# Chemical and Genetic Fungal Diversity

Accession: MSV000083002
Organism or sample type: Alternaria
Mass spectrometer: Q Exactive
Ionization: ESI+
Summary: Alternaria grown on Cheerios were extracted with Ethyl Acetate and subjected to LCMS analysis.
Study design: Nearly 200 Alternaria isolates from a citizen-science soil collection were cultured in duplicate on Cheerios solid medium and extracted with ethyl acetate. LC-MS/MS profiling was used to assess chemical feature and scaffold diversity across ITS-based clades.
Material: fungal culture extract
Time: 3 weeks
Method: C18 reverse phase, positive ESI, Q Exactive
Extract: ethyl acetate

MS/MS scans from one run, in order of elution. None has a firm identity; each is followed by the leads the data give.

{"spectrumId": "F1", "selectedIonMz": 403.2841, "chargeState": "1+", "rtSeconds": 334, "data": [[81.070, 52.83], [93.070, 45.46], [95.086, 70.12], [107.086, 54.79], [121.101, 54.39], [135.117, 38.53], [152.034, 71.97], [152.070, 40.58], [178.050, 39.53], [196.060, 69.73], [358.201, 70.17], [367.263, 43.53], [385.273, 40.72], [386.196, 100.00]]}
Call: Composition C25H39O4+; not identified further.
Peaks:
385.273: C25H37O3+ (H2O lost)
367.263: C25H35O2+ (2 H2O lost)
135.117: C10H15+
121.101: C9H13+
107.086: C8H11+
95.086: C7H11+
93.070: C7H9+
81.070: C6H9+

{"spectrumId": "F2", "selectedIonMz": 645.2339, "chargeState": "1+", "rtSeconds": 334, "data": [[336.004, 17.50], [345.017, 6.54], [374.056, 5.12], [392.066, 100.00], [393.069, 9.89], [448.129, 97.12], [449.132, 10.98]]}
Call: Ion formula probably C33H39O13+. What was isolated is the M+2 isotope of that ion.

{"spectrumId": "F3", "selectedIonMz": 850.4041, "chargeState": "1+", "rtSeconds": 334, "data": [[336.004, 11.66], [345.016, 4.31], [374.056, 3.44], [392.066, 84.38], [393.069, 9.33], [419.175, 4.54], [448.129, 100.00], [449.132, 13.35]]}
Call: Ion formula probably C46H60NO14+. This ion alone may not settle the call.

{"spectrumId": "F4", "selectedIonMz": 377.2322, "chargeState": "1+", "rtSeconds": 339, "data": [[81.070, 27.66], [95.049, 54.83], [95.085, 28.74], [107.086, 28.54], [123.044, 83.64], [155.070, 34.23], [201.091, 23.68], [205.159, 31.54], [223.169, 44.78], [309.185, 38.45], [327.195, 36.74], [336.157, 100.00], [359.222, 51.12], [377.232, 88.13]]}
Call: C22H33O5+; most likely C22H32O5 as [M+H]+. No structure assigned.
Peaks:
377.232: precursor
359.222: C22H31O4+ (H2O lost)
327.195: C21H27O3+ (CH6O2 lost)
309.185: C21H25O2+ (CH8O3 lost)
223.169: C14H23O2+
205.159: C14H21O+
201.091: C13H13O2+
155.070: C8H11O3+
123.044: C7H7O2+
107.086: C8H11+
95.085: C7H11+
95.049: C6H7O+
81.070: C6H9+

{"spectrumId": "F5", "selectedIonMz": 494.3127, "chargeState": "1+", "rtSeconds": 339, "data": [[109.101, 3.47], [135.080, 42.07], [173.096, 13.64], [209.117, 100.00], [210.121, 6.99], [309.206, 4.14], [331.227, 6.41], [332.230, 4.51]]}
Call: Likely CCCCOCCOCC(O)COc1ccc(C(C)(C)c2ccc(OCC(O)CO)cc2)cc1 (C27H40O7, [M+NH4]+).
Peaks:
331.227: C21H31O3+
309.206: C18H29O4+
209.117: C12H17O3+ from *C(C)(C)c1ccc(OCC(O)CO)cc1
173.096: C12H13O+
135.080: C9H11O+
Possible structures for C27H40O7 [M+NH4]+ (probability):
CCCCOCCOCC(O)COc1ccc(C(C)(C)c2ccc(OCC(O)CO)cc2)cc1, p=77%
something else, p=23%

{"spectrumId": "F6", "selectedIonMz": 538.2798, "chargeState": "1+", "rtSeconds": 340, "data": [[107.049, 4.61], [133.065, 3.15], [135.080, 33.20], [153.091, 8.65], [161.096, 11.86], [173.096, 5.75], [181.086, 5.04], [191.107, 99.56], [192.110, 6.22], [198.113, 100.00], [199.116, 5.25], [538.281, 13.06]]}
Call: Tentative formulas, best first: C31H40NO7+ (90% of fragment height). Assuming C31H40NO7+: peaks explained: 198.113 C10H16NO3+, 191.107 C12H15O2+, 181.086 C10H13O3+, 173.096 C12H13O+, 161.096 C11H13O+, 153.091 C9H13O2+, 135.080 C9H11O+, 107.049 C7H7O+. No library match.

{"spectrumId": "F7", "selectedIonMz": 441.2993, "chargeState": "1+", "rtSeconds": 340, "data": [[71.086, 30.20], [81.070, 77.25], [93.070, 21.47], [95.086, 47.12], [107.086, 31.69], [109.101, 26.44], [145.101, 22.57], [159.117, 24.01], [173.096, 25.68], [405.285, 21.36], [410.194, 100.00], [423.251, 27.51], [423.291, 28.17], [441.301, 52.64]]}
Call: Composition C28H41O4+; not identified further.
Peaks:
441.301: precursor
423.291: C28H39O3+ (H2O lost)
173.096: C12H13O+
159.117: C12H15+
145.101: C11H13+
109.101: C8H13+
107.086: C8H11+
95.086: C7H11+
93.070: C7H9+
81.070: C6H9+
71.086: C5H11+

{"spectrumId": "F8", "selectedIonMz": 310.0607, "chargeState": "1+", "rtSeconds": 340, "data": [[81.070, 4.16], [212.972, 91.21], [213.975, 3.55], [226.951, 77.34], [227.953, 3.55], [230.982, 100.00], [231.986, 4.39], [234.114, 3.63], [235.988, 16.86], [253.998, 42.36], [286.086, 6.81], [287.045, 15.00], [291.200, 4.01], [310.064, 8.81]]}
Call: Reads as inorganic or metal-containing ion.

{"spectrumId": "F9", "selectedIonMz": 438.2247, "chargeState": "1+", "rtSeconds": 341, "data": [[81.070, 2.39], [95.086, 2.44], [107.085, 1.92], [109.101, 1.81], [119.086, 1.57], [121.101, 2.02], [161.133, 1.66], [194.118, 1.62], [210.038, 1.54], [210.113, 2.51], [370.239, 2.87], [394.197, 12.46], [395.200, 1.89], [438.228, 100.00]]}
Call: Tentative formulas, best first: C19H37NO8P+ (85% of fragment height); C24H33NNaO5+ (91% of fragment height). The first would be C19H36NO8P as [M+H]+. Assuming C19H37NO8P+: main product ions: 394.197 C17H33NO7P+, 210.113 C11H16NO3+, 194.118 C11H16NO2+, 161.133 C12H17+, 121.101 C9H13+, 119.086 C9H11+, 109.101 C8H13+, 107.085 C8H11+, 95.086 C7H11+, 81.070 C6H9+. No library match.

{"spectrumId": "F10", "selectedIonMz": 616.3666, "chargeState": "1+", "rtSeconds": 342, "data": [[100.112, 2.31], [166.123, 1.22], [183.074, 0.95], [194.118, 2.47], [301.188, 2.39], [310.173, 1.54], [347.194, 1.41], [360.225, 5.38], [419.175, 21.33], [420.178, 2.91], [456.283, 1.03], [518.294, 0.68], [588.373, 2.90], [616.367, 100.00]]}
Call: C30H51N5NaO7+; most likely C30H51N5O7 as [M+Na]+. No structure assigned.

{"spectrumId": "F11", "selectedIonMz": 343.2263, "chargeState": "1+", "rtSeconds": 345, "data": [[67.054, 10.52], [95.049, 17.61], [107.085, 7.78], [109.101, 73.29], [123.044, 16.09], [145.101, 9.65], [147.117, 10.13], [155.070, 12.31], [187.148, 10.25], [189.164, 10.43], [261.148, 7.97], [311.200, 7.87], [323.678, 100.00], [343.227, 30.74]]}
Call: Composition C22H31O3+; not identified further.
Peaks:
343.227: precursor
311.200: C21H27O2+ (CH4O lost)
261.148: C16H21O3+ (C6H10 lost)
189.164: C14H21+
187.148: C14H19+
155.070: C8H11O3+
147.117: C11H15+
145.101: C11H13+
123.044: C7H7O2+
109.101: C8H13+
107.085: C8H11+
95.049: C6H7O+
67.054: C5H7+

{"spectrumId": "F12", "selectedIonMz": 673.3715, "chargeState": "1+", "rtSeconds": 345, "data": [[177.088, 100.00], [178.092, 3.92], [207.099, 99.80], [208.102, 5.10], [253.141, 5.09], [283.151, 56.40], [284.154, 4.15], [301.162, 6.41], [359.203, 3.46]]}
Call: Tentative formulas, best first: C39H54NaO8+ (91% of fragment height). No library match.

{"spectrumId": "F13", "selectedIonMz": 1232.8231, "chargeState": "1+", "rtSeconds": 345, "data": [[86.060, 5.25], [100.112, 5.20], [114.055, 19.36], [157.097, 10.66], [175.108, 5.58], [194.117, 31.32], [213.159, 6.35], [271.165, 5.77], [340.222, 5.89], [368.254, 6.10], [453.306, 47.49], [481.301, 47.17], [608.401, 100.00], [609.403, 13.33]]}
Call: C62H110N11O14+; most likely C31H53N5O7 as [2M+NH4]+. No structure assigned. This ion alone may not settle the call.
Peaks:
368.254: C19H34N3O4+
340.222: C17H30N3O4+
271.165: C13H23N2O4+
213.159: C11H21N2O2+
194.117: C11H16NO2+
175.108: C7H15N2O3+
157.097: C7H13N2O2+
114.055: C5H8NO2+
100.112: C6H14N+
86.060: C4H8NO+

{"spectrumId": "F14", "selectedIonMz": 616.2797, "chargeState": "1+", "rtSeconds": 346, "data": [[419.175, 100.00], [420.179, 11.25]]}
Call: Tentative formulas, best first: C29H48NO9P2+ (100% of fragment height). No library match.

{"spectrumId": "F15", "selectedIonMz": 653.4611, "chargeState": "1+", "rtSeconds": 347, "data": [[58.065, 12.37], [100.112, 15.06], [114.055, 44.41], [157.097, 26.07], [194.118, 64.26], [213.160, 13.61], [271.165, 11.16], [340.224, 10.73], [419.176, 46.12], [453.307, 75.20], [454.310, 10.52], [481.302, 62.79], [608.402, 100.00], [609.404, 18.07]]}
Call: Ion formula probably C33H61N6O7+.
Peaks:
608.402: C31H54N5O7+ (C2H7N lost)
481.302: C24H41N4O6+
453.307: C23H41N4O5+
271.165: C13H23N2O4+
213.160: C11H21N2O2+
194.118: C11H16NO2+
157.097: C7H13N2O2+
114.055: C5H8NO2+
100.112: C6H14N+
58.065: C3H8N+

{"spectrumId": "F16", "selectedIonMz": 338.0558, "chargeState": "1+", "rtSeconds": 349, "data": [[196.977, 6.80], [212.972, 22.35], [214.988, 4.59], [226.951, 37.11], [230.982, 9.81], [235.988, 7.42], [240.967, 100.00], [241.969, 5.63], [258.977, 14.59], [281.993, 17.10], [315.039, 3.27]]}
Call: Reads as inorganic or metal-containing ion.

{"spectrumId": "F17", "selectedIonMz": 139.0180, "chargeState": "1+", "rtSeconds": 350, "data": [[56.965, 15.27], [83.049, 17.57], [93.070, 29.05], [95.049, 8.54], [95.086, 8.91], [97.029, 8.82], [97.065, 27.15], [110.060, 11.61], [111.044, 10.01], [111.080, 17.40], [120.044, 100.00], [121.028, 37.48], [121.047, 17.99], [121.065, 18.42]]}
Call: Reads as calcium adduct ion (CaC4H7N2O+). A better scan would help confirm this.

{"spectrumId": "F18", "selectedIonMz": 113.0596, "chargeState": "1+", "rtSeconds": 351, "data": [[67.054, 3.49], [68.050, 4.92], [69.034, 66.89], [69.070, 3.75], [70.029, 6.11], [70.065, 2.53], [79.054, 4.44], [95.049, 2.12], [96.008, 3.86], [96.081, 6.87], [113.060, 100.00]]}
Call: Tentatively (Hydroxyethyl)methacrylate, C=C(C)C(=O)OCCO (C6H10O3, [M+H-H2O]+).
Peaks:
113.060: precursor
69.070: C5H9+ (CO2 lost)
69.034: C4H5O+ (C2H4O lost)
67.054: C5H7+ (CH2O2 lost)
Possible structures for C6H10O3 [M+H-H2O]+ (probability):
(Hydroxyethyl)methacrylate, C=C(C)C(=O)OCCO, p=67%
something else, p=33%

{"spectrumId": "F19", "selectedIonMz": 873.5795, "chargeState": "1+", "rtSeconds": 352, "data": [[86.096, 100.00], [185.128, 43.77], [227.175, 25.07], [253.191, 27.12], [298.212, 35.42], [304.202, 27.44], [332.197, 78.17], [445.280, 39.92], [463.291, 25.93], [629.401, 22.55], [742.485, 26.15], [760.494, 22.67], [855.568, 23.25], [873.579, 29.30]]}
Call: Neutral losses: H2O to 855.568. Fragments with one fitting formula: 86.096 C5H12N+. Commonly read as 86.096 (leucine or isoleucine immonium), though other structures fit. Formula: undetermined. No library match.

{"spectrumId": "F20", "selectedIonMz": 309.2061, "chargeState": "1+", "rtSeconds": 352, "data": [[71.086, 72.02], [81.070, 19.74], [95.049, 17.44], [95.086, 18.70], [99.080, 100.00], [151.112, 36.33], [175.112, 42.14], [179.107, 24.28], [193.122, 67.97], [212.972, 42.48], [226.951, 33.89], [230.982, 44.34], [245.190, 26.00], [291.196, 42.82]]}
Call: A weak lead: FA 18:4;O2, C18H28O4, [M+H]+.
Peaks:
291.196: C18H27O3+ (H2O lost)
245.190: C17H25O+ (CH2O2 + H2O lost)
193.122: C12H17O2+
179.107: C11H15O2+
175.112: C12H15O+
151.112: C10H15O+
99.080: C6H11O+
95.086: C7H11+
95.049: C6H7O+
81.070: C6H9+
71.086: C5H11+

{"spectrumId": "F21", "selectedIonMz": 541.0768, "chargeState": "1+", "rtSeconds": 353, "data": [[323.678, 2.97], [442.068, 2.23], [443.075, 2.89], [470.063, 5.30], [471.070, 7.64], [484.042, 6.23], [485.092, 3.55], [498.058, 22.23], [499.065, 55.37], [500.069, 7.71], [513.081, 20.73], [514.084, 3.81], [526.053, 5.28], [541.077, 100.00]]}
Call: C29H17O11+; most likely C29H16O11 as [M+H]+. No structure assigned.
Peaks:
541.077: precursor
513.081: C28H17O10+ (CO lost)
499.065: C27H15O10+ (C2H2O lost)
498.058: C27H14O10+•
471.070: C26H15O9+ (C3H2O2 lost)
443.075: C25H15O8+ (C4H2O3 lost)

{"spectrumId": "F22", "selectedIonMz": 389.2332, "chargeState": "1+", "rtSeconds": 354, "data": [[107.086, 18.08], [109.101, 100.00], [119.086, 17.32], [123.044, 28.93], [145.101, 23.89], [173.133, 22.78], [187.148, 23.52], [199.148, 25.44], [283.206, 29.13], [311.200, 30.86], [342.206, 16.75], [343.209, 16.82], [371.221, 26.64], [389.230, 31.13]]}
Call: C23H33O5+; most likely C23H32O5 as [M+H]+. No structure assigned.
Peaks:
389.230: precursor
371.221: C23H31O4+ (H2O lost)
311.200: C21H27O2+ (C2H6O3 lost)
283.206: C20H27O+
199.148: C15H19+
187.148: C14H19+
173.133: C13H17+
145.101: C11H13+
123.044: C7H7O2+
119.086: C9H11+
109.101: C8H13+
107.086: C8H11+

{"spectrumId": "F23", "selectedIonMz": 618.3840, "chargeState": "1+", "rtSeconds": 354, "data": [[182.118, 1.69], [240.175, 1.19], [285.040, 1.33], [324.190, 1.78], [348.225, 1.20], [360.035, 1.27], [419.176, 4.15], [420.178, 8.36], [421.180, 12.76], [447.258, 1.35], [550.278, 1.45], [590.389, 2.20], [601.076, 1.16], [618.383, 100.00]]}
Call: C30H53N5NaO7+; most likely C30H53N5O7 as [M+Na]+. No structure assigned. A better scan would help confirm this.
Peaks:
618.383: precursor
590.389: C29H53N5NaO6+ (CO lost)
447.258: C21H36N4NaO5+
421.180: C18H28N3NaO7+•
324.190: C14H27N3NaO4+
240.175: C17H22N+
182.118: C10H16NO2+
Possible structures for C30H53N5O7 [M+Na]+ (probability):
Isariin B, CCCCCCC1CC(=O)NCC(=O)NC(C(C)C)C(=O)NC(CC(C)C)C(=O)NC(C)C(=O)NC(C(C)C)C(=O)O1, p=13%
CCCCC(C)C1CC(=O)NCC(=O)NC(C(C)C)C(=O)NC(CC(C)C)C(=O)NC(C)C(=O)NC(C(C)C)C(=O)O1, p=7%
something else, p=80%

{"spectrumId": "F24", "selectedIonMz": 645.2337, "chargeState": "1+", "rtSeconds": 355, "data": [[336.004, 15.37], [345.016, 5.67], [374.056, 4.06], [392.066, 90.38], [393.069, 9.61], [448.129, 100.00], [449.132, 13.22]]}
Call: Ion formula probably C33H39O13+. What was isolated is the M+2 isotope of that ion.

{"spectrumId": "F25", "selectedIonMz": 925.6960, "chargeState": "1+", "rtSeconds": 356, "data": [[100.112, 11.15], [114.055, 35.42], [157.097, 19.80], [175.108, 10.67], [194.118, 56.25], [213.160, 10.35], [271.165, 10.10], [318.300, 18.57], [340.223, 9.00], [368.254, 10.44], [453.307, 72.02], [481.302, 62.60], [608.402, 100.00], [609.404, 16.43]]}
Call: Fragments with one fitting formula: 157.097 C7H13N2O2+, 114.055 C5H8NO2+, 100.112 C6H14N+. Formula: undetermined. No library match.

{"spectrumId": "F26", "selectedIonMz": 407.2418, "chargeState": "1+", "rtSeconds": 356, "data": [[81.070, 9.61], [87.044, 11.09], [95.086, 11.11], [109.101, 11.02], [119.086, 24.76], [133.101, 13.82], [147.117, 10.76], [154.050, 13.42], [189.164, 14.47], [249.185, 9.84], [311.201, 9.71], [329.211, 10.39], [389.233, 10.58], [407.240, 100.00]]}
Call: Tentative formulas, best first: C23H35O6+ (90% of fragment height). Assuming C23H35O6+: fragments: 389.233 C23H33O5+, 329.211 C21H29O3+, 311.201 C21H27O2+, 249.185 C16H25O2+, 189.164 C14H21+, 147.117 C11H15+, 133.101 C10H13+, 119.086 C9H11+, 109.101 C8H13+, 95.086 C7H11+, 87.044 C4H7O2+, 81.070 C6H9+. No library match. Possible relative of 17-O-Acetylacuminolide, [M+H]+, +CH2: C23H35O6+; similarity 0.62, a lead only.

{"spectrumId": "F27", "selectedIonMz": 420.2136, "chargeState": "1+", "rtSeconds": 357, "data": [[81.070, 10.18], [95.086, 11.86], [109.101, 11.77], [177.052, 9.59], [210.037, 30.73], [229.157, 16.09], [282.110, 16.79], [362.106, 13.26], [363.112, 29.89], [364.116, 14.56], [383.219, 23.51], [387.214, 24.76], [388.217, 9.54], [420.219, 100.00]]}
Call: Ion formula probably C24H31NNaO4+. May be an in-source fragment.
Peaks:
420.219: precursor
282.110: C15H17NNaO3+
229.157: C14H22NaO+
177.052: C8H10NaO3+
109.101: C8H13+
95.086: C7H11+
81.070: C6H9+

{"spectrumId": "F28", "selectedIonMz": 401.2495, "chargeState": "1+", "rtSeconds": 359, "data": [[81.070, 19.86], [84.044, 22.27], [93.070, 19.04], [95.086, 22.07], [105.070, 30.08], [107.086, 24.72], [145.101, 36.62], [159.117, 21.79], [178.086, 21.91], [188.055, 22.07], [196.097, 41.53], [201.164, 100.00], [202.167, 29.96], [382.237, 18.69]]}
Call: Fragments with one fitting formula: 159.117 C12H15+, 145.101 C11H13+, 107.086 C8H11+, 105.070 C8H9+, 95.086 C7H11+, 93.070 C7H9+, 84.044 C4H6NO+, 81.070 C6H9+. Commonly read as 84.044 (glutamate or glutamine fragment), though other structures fit. Formula: undetermined. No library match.

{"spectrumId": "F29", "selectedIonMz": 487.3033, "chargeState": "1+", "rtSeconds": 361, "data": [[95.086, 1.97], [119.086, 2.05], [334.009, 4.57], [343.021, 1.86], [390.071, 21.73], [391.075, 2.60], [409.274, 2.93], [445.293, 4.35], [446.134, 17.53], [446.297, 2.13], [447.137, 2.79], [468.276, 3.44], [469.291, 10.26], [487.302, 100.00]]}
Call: C27H44NaO6+; most likely C27H44O6 as [M+Na]+. No structure assigned.
